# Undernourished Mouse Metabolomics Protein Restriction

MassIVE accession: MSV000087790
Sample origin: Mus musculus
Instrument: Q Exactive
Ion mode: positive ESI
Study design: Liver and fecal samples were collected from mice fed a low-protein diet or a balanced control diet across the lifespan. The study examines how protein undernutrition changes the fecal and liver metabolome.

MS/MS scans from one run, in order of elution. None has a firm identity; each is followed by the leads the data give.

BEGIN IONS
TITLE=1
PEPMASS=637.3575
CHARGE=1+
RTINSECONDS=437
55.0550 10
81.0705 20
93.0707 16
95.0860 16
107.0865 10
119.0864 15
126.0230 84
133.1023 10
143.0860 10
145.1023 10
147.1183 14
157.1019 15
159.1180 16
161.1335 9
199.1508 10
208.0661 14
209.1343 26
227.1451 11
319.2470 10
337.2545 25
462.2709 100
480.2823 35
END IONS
Ion C33H53N2O8S+, likely [M+NH4]+ of C33H49NO8S; structure open. Likely class: Steroids and steroid derivatives. This scan alone may not settle the call.
Fragment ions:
  480.2823 = C26H42NO5S+ (loss of C7H11NO3)
  462.2709 = C26H40NO4S+ (loss of C7H13NO4)
  227.1451 = C16H19O+
  208.0661 = C7H14NO4S+
  161.1335 = C12H17+
  159.1180 = C12H15+
  157.1019 = C12H13+
  147.1183 = C11H15+
  145.1023 = C11H13+
  143.0860 = C11H11+
  133.1023 = C10H13+
  126.0230 = C2H8NO3S+
  119.0864 = C9H11+
  107.0865 = C8H11+
  95.0860 = C7H11+
  93.0707 = C7H9+
  81.0705 = C6H9+
  55.0550 = C4H7+

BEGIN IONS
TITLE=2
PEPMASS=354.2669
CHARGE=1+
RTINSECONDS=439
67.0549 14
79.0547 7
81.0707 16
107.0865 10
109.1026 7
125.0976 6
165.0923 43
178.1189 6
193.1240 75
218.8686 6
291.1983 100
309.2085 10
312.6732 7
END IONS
Ion C20H36NO4+, likely [M+NH4]+ of C20H32O4; structure open. Likely class: Fatty Acyls. This scan alone may not settle the call.
Chance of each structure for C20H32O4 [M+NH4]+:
  CCCCCc1ccc(C(=O)CCCCCCCC(=O)OCC)o1 (in silico), p=0.16
  none of these, p=0.84
Fragment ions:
  309.2085 = C18H29O4+ (loss of C2H7N)
  291.1983 = C18H27O3+ (loss of C2H9NO)
  193.1240 = C12H17O2+ (loss of C8H19NO2)
  165.0923 = C10H13O2+ (loss of C10H23NO2)
  125.0976 = C8H13O+
  109.1026 = C8H13+
  107.0865 = C8H11+
  81.0707 = C6H9+
  79.0547 = C6H7+
  67.0549 = C5H7+

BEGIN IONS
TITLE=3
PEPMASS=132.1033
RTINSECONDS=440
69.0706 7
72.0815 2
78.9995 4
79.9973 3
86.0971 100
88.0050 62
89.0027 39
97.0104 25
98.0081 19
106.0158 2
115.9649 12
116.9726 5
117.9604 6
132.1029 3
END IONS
The ion is C6H14NO2+. This scan alone may not settle the call. Much of the strong signal is not assigned to this ion.

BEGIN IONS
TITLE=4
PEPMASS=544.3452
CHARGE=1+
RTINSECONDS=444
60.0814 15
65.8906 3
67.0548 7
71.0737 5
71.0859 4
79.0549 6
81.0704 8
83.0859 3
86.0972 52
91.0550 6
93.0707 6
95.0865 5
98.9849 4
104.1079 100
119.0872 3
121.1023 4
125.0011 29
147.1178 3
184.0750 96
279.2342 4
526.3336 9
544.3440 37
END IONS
Ion formula probably C26H52NNaO7P+. Likely class: Glycerophospholipids. Another ion of the same compound would help confirm this.
Fragment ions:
  544.3440 = precursor
  526.3336 = C26H50NNaO6P+ (loss of H2O)
  104.1079 = C5H14NO+
  95.0865 = C7H11+
  93.0707 = C7H9+
  91.0550 = C7H7+
  86.0972 = C5H12N+
  81.0704 = C6H9+
  79.0549 = C6H7+
  71.0859 = C5H11+
  67.0548 = C5H7+
  60.0814 = C3H10N+

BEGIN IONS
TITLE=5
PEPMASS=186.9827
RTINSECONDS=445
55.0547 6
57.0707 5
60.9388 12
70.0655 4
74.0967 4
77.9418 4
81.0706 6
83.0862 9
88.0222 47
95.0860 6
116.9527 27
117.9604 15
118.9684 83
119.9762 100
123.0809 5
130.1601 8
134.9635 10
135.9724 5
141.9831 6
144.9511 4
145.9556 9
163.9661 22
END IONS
Reads as inorganic or metal-containing ion.

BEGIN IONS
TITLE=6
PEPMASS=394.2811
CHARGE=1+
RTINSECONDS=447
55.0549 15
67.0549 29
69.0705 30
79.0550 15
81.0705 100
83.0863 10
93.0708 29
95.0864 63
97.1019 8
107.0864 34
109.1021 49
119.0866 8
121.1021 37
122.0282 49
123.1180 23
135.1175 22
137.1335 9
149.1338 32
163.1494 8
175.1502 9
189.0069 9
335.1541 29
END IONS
[M+H]+ of C23H39NO2S; best candidate, uncertain: S-geranylgeranyl-cysteine, CC(C)=CCCC(C)=CCCC(C)=CCCC(C)=CCSCC(N)C(=O)O. Likely class: Prenol lipids.
Chance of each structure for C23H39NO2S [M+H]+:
  S-geranylgeranyl-cysteine, CC(C)=CCCC(C)=CCCC(C)=CCCC(C)=CCSCC(N)C(=O)O, p=0.57
  CC(C)=CCCC(C)=CCC(C=C(C)CCC=C(C)C)SCC(N)C(=O)O, p=0.06
  CC(C)=CCCC(C)=CCCC(C)=CCCC(C)=CCNC(CS)C(=O)O, p=0.05
  CC(C)=CCCC(C)=CCCC(C)=CCCC(C)=CCOC(=O)C(N)CS, p=0.03
  none of these, p=0.29
Fragment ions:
  175.1502 = C13H19+
  163.1494 = C12H19+
  149.1338 = C11H17+
  137.1335 = C10H17+
  135.1175 = C10H15+
  123.1180 = C9H15+
  122.0282 = C3H8NO2S+
  121.1021 = C9H13+
  119.0866 = C9H11+
  109.1021 = C8H13+
  107.0864 = C8H11+
  97.1019 = C7H13+
  95.0864 = C7H11+
  93.0708 = C7H9+
  83.0863 = C6H11+
  81.0705 = C6H9+
  79.0550 = C6H7+
  69.0705 = C5H9+
  67.0549 = C5H7+
  55.0549 = C4H7+

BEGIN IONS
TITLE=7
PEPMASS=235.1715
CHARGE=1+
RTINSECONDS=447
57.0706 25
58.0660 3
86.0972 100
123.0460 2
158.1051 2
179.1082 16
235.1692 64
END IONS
Neutral losses: C4H8 to 179.1082. Fragments with one fitting formula: 86.0972 C5H12N+, 57.0706 C4H9+. Often a marker: 86.0972 (leucine or isoleucine immonium); isomers are possible.

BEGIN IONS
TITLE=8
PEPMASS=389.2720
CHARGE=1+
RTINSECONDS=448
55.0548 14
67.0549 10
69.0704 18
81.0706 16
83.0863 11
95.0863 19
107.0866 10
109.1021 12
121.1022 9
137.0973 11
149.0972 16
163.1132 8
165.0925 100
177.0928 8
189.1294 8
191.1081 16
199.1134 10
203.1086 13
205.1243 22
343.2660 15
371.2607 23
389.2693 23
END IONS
Ion C24H37O4+, likely [M+H]+ of C24H36O4; structure open.
Chance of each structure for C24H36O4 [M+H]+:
  CC(=CCCC(C)CCCC1(C)CCc2c(C)c(O)c(C)c(C)c2O1)C(=O)O (in silico), p=0.12
  none of these, p=0.88
Fragment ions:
  389.2693 = precursor
  371.2607 = C24H35O3+ (loss of H2O)
  343.2660 = C23H35O2+ (loss of CH2O2)
  205.1243 = C13H17O2+ (loss of C11H20O2)
  203.1086 = C13H15O2+ (loss of C11H22O2)
  199.1134 = C14H15O+ (loss of C10H22O3)
  191.1081 = C12H15O2+ (loss of C12H22O2)
  189.1294 = C13H17O+
  177.0928 = C11H13O2+
  165.0925 = C10H13O2+
  163.1132 = C11H15O+
  149.0972 = C10H13O+
  137.0973 = C9H13O+
  121.1022 = C9H13+
  109.1021 = C8H13+
  107.0866 = C8H11+
  95.0863 = C7H11+
  83.0863 = C6H11+
  81.0706 = C6H9+
  69.0704 = C5H9+
  67.0549 = C5H7+
  55.0548 = C4H7+

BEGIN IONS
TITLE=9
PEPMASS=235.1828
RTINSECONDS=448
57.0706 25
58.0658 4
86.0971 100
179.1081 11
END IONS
Ion C14H23N2O+, likely [M+H]+ of C14H22N2O; structure open. This scan alone may not settle the call.
Fragment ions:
  86.0971 = C5H12N+ (loss of C9H11NO)
  58.0658 = C3H8N+ (loss of C11H15NO)
  57.0706 = C4H9+ (loss of C10H14N2O)

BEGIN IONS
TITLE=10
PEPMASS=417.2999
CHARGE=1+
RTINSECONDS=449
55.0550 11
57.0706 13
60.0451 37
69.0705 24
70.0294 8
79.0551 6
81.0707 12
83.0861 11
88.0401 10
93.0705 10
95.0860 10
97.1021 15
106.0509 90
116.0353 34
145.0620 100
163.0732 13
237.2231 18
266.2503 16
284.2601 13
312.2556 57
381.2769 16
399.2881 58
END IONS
Ion C21H41N2O6+, likely [M+H]+ of C21H40N2O6; structure open. Likely class: Carboxylic acids and derivatives. This scan alone may not settle the call.
Chance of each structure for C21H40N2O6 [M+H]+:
  CCCCCCCCCCCCCC(O)CC(=O)NCC(=O)NC(CO)C(=O)O (in silico), p=0.13
  CC(C)CCCCCCCCCCC(O)CC(=O)NCC(=O)NC(CO)C(=O)O (in silico), p=0.05
  none of these, p=0.82
Fragment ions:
  399.2881 = C21H39N2O5+ (loss of H2O)
  381.2769 = C21H37N2O4+ (loss of 2 H2O)
  312.2556 = C18H34NO3+ (loss of C3H7NO3)
  284.2601 = C17H34NO2+ (loss of C4H7NO4)
  266.2503 = C17H32NO+ (loss of C4H9NO5)
  237.2231 = C16H29O+ (loss of C5H12N2O5)
  163.0732 = C5H11N2O4+
  145.0620 = C5H9N2O3+
  116.0353 = C4H6NO3+
  106.0509 = C3H8NO3+
  97.1021 = C7H13+
  95.0860 = C7H11+
  93.0705 = C7H9+
  88.0401 = C3H6NO2+
  83.0861 = C6H11+
  81.0707 = C6H9+
  79.0551 = C6H7+
  70.0294 = C3H4NO+
  69.0705 = C5H9+
  60.0451 = C2H6NO+
  57.0706 = C4H9+
  55.0550 = C4H7+

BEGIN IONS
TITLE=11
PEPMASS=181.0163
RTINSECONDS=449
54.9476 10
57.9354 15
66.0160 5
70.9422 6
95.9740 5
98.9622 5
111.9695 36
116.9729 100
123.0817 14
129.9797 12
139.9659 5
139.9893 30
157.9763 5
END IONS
Reads as inorganic or metal-containing ion.

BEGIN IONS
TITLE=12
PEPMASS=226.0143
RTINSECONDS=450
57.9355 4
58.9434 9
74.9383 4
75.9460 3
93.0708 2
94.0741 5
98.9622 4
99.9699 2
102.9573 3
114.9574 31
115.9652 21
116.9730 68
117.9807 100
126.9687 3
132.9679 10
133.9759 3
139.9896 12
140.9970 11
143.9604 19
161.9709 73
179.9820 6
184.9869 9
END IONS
Reads as inorganic or metal-containing ion.

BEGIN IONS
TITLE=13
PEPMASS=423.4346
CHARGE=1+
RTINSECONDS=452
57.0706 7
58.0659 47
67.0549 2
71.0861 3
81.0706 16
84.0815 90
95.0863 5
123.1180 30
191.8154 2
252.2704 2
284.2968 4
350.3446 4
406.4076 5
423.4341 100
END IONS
Likely N-(2,2,6,6-tetramethylpiperidin-4-yl)octadecanamide, CCCCCCCCCCCCCCCCCC(=O)NC1CC(C)(C)NC(C)(C)C1 or a close isomer (C27H54N2O, [M+H]+). Likely class: Fatty Acyls. This scan alone may not settle the call.
Chance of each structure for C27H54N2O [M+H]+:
  N-(2,2,6,6-tetramethylpiperidin-4-yl)octadecanamide, CCCCCCCCCCCCCCCCCC(=O)NC1CC(C)(C)NC(C)(C)C1, p=0.71
  none of these, p=0.29
Fragment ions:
  423.4341 = precursor
  406.4076 = C27H52NO+ (loss of NH3)
  350.3446 = C23H44NO+ (loss of C4H11N)
  284.2968 = C18H38NO+ (loss of C9H17N)
  123.1180 = C9H15+
  95.0863 = C7H11+
  84.0815 = C5H10N+
  81.0706 = C6H9+
  58.0659 = C3H8N+
  57.0706 = C4H9+

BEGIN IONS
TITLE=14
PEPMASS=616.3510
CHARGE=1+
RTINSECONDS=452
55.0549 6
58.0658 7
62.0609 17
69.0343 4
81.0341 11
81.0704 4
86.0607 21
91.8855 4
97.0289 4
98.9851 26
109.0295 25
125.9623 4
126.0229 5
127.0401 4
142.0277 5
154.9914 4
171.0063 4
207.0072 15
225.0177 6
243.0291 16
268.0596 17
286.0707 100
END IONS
Ion formula probably C27H55NO12P+.
Fragment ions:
  171.0063 = C3H8O6P+
  154.9914 = C6H4O3P+
  142.0277 = C2H9NO4P+
  127.0401 = C6H7O3+
  109.0295 = C6H5O2+
  98.9851 = H4O4P+
  86.0607 = C4H8NO+
  81.0341 = C5H5O+
  62.0609 = C2H8NO+
  58.0658 = C3H8N+
  55.0549 = C4H7+

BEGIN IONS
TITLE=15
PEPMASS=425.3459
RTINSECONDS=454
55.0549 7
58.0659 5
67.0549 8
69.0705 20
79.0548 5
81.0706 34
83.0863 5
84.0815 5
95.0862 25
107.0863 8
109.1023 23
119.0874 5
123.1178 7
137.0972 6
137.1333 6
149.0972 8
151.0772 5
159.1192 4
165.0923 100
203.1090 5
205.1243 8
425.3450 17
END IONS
Ion C29H45O2+, likely [M+H]+ of C29H44O2; structure open. Likely class: Prenol lipids. This scan alone may not settle the call.
Chance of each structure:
  alpha-Tocotrienol, CC(C)=CCCC(C)=CCCC(C)=CCCC1(C)CCc2c(C)c(O)c(C)c(C)c2O1 as [M+H]+, p=0.40
  C=C(CCC=C(C)CCC=C(C)CCC=C(C)C)CCc1c(C)c(O)c(C)c(C)c1O as [M+H]+, p=0.06
  CC(C)=CCCC(C)=CCCC(C)=CCCC(C)(O)CCc1c(C)c(O)c(C)c(C)c1O as [M+H-H2O]+, p=0.04
  C=CC(=C(C)CCC=C(C)CCCC(C)C)C1(C)CCc2c(C)c(O)c(C)c(C)c2O1 as [M+H]+, p=0.04
  CC(C)=CCCC(C)=CCCC(C)=CCCC(C)(O)CCc1c(C)c(C)c(O)c(O)c1C as [M+H-H2O]+, p=0.03
  none of these, p=0.43
Fragment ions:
  425.3450 = precursor
  205.1243 = C13H17O2+
  203.1090 = C13H15O2+
  165.0923 = C10H13O2+
  159.1192 = C12H15+
  151.0772 = C9H11O2+
  149.0972 = C10H13O+
  137.1333 = C10H17+
  137.0972 = C9H13O+
  123.1178 = C9H15+
  119.0874 = C9H11+
  109.1023 = C8H13+
  107.0863 = C8H11+
  95.0862 = C7H11+
  83.0863 = C6H11+
  81.0706 = C6H9+
  79.0548 = C6H7+
  69.0705 = C5H9+
  67.0549 = C5H7+
  55.0549 = C4H7+

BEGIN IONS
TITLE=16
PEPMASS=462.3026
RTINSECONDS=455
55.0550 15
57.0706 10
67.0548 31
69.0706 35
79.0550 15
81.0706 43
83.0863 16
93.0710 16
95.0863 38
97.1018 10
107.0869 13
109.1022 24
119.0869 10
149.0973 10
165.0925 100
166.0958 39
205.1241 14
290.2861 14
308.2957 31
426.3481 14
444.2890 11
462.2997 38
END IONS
Ranked ion formulas (unconfirmed): C25H40N3O5+ (96% of fragment height). Neutral losses: H2O to 444.2890. Fragments with one fitting formula: 107.0869 C8H11+, 97.1018 C7H13+, 83.0863 C6H11+, 69.0706 C5H9+, 57.0706 C4H9+, 55.0550 C4H7+.

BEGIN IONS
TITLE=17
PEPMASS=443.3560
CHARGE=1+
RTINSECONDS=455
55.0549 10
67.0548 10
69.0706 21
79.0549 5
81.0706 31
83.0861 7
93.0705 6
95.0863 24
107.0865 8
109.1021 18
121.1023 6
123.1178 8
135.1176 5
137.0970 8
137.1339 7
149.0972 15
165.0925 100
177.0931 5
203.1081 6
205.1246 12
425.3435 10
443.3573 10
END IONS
The ion is C29H47O3+. Likely class: Prenol lipids. This scan alone may not settle the call.
Chance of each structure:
  CC(=CCCC(C)(O)C=Cc1c(C)c(O)c(C)c(C)c1O)CCC=C(C)CCCC(C)C as [M+H]+, p=0.07
  13'-carboxy-alpha-tocopherol, Cc1c(C)c2c(c(C)c1O)CCC(C)(CCCC(C)CCCC(C)CCCC(C)C(=O)O)O2 as [M+H-H2O]+, p=0.04
  none of these, p=0.89
Fragment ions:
  443.3573 = precursor
  425.3435 = C29H45O2+ (loss of H2O)
  205.1246 = C13H17O2+
  203.1081 = C13H15O2+
  177.0931 = C11H13O2+
  165.0925 = C10H13O2+
  149.0972 = C10H13O+
  137.1339 = C10H17+
  137.0970 = C9H13O+
  135.1176 = C10H15+
  123.1178 = C9H15+
  121.1023 = C9H13+
  109.1021 = C8H13+
  107.0865 = C8H11+
  95.0863 = C7H11+
  93.0705 = C7H9+
  83.0861 = C6H11+
  81.0706 = C6H9+
  79.0549 = C6H7+
  69.0706 = C5H9+
  67.0548 = C5H7+
  55.0549 = C4H7+

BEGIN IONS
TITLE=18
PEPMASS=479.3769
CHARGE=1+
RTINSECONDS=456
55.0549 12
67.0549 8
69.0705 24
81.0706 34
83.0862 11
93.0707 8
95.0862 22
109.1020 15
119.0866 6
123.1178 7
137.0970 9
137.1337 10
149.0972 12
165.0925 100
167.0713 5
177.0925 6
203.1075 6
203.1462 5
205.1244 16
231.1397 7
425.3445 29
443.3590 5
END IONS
Tentatively Cc1c(C)c2c(c(C)c1O)CCC(C)(CCCC(C)CCCC(C)(O)CCC(O)C(C)(C)O)O2 or a related isomer (C29H50O5, [M+H]+). Likely class: Prenol lipids.
Chance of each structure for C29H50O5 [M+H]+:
  Cc1c(C)c2c(c(C)c1O)CCC(C)(CCCC(C)CCCC(C)(O)CCC(O)C(C)(C)O)O2, p=0.12
  CCC(O)C(O)CCC(C)(O)CCCC(C)CCCC1(C)CCc2c(C)c(O)c(C)c(C)c2O1, p=0.06
  Cc1c(C)c2c(c(C)c1O)CCC(C)(CCCC(CO)CCCC(CO)CCCC(C)CO)O2, p=0.04
  none of these, p=0.78
Fragment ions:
  443.3590 = C29H47O3+ (loss of 2 H2O)
  425.3445 = C29H45O2+ (loss of 3 H2O)
  231.1397 = C15H19O2+
  205.1244 = C13H17O2+
  203.1462 = C14H19O+
  203.1075 = C13H15O2+
  177.0925 = C11H13O2+
  167.0713 = C9H11O3+
  165.0925 = C10H13O2+
  149.0972 = C10H13O+
  137.1337 = C10H17+
  137.0970 = C9H13O+
  123.1178 = C9H15+
  119.0866 = C9H11+
  109.1020 = C8H13+
  95.0862 = C7H11+
  93.0707 = C7H9+
  83.0862 = C6H11+
  81.0706 = C6H9+
  69.0705 = C5H9+
  67.0549 = C5H7+
  55.0549 = C4H7+

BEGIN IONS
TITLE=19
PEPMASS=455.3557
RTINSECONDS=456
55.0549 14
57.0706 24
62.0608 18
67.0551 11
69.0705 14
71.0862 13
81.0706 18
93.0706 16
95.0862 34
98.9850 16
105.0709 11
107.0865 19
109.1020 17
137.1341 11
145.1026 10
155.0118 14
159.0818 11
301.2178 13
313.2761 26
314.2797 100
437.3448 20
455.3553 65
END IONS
Ion C30H47O3+, likely [M+H]+ of C30H46O3; structure open. This scan alone may not settle the call.
Fragment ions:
  455.3553 = precursor
  437.3448 = C30H45O2+ (loss of H2O)
  313.2761 = C19H37O3+ (loss of C11H10)
  301.2178 = C20H29O2+ (loss of C10H18O)
  159.0818 = C11H11O+
  145.1026 = C11H13+
  137.1341 = C10H17+
  109.1020 = C8H13+
  107.0865 = C8H11+
  105.0709 = C8H9+
  95.0862 = C7H11+
  93.0706 = C7H9+
  81.0706 = C6H9+
  71.0862 = C5H11+
  69.0705 = C5H9+
  67.0551 = C5H7+
  57.0706 = C4H9+
  55.0549 = C4H7+

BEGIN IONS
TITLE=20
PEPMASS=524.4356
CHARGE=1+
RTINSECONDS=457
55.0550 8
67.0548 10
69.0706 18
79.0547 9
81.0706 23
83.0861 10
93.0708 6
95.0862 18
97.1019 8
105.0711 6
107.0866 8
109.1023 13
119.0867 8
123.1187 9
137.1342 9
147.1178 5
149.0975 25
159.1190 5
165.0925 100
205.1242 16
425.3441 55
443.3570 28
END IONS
Ion formula probably C31H58NO5+. This scan alone may not settle the call.
Fragment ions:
  443.3570 = C29H47O3+ (loss of C2H11NO2)
  425.3441 = C29H45O2+ (loss of C2H13NO3)
  205.1242 = C13H17O2+
  165.0925 = C10H13O2+
  159.1190 = C12H15+
  149.0975 = C10H13O+
  147.1178 = C11H15+
  137.1342 = C10H17+
  123.1187 = C9H15+
  119.0867 = C9H11+
  109.1023 = C8H13+
  107.0866 = C8H11+
  105.0711 = C8H9+
  97.1019 = C7H13+
  95.0862 = C7H11+
  93.0708 = C7H9+
  83.0861 = C6H11+
  81.0706 = C6H9+
  79.0547 = C6H7+
  69.0706 = C5H9+
  67.0548 = C5H7+
  55.0550 = C4H7+

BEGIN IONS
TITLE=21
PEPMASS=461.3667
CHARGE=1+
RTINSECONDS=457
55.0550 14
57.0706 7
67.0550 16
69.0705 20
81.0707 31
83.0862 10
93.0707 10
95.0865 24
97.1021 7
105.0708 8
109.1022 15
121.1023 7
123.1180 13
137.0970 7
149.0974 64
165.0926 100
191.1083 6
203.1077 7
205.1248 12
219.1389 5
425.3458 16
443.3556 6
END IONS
The ion is C29H49O4+. Likely class: Prenol lipids. This scan alone may not settle the call.
Chance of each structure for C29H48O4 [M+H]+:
  13'-carboxy-alpha-tocopherol, Cc1c(C)c2c(c(C)c1O)CCC(C)(CCCC(C)CCCC(C)CCCC(C)C(=O)O)O2, p=0.26
  none of these, p=0.74
Fragment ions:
  443.3556 = C29H47O3+ (loss of H2O)
  425.3458 = C29H45O2+ (loss of 2 H2O)
  219.1389 = C14H19O2+
  205.1248 = C13H17O2+
  203.1077 = C13H15O2+
  191.1083 = C12H15O2+
  165.0926 = C10H13O2+
  149.0974 = C10H13O+
  137.0970 = C9H13O+
  123.1180 = C9H15+
  121.1023 = C9H13+
  109.1022 = C8H13+
  105.0708 = C8H9+
  97.1021 = C7H13+
  95.0865 = C7H11+
  93.0707 = C7H9+
  83.0862 = C6H11+
  81.0707 = C6H9+
  69.0705 = C5H9+
  67.0550 = C5H7+
  57.0706 = C4H9+
  55.0550 = C4H7+

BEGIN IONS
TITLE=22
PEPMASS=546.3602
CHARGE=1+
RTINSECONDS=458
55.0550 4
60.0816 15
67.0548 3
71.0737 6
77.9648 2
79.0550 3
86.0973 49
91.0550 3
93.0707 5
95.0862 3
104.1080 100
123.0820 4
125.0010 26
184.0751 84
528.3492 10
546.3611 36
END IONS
Likely the lipid LPC 18:0 (C26H54NO7P, [M+Na]+). This scan alone may not settle the call.
Fragment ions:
  546.3611 = precursor
  528.3492 = C26H52NNaO6P+ (loss of H2O)
  104.1080 = C5H14NO+
  93.0707 = C7H9+
  86.0973 = C5H12N+
  60.0816 = C3H10N+
  55.0550 = C4H7+
